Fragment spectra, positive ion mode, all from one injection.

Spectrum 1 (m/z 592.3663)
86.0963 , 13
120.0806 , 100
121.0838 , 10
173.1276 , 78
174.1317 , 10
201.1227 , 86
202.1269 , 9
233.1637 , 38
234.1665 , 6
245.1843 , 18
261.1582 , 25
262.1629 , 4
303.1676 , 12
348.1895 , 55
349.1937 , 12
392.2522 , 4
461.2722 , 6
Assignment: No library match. No confident formula. By mass alone: 120.0806 C8H10N+, 86.0963 C5H12N+. RT 4.5 min.

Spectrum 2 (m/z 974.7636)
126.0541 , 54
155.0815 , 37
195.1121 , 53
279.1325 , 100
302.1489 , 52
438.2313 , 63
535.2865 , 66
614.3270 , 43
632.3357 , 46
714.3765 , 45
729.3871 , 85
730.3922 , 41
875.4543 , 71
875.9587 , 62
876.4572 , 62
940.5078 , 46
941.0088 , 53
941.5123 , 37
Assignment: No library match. No confident formula. RT 4.5 min.

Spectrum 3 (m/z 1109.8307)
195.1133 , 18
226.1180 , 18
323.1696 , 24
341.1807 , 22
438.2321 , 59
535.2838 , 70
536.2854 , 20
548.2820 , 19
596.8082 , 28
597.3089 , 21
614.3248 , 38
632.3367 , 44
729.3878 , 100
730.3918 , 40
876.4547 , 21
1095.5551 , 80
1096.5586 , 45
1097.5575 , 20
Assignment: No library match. No confident formula. RT 4.4 min.

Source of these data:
Organism or sample type: Homo sapiens
MS platform: maXis
Study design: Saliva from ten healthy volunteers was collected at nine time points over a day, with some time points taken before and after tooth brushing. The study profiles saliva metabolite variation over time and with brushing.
Treatment: before tooth brushing
Material: saliva
Time: time point 8
Extract: methanol
Study: SEED - Saliva Metabolomics
Repository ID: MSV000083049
